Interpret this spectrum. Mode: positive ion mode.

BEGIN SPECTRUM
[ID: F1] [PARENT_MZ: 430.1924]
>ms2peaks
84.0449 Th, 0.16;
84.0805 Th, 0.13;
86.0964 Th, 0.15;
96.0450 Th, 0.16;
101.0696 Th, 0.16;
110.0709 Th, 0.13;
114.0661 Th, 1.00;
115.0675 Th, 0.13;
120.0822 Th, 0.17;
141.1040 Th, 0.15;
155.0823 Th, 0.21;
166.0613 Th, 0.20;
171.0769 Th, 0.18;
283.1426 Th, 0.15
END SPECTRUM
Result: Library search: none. No formula scored well. Low-mass fragments fit 171.0769 C7H11N2O3+, 114.0661 C4H8N3O+, 110.0709 C5H8N3+, 96.0450 C5H6NO+, 86.0964 C5H12N+, 84.0805 C5H10N+, 84.0449 C4H6NO+. Often a marker: 86.0964 (leucine or isoleucine immonium), 84.0449 (glutamate or glutamine fragment); isomers are possible. Retention time: 1.9 min.

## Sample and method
Organism: Clostridium cadaveris
Acquired on: maXis
Medium: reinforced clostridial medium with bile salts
Extract: methanol
Material: bacterial culture
Time: 72 h anaerobic incubation
Method: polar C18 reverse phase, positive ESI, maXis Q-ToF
Strain: Clostridium cadaveris CC88A
Data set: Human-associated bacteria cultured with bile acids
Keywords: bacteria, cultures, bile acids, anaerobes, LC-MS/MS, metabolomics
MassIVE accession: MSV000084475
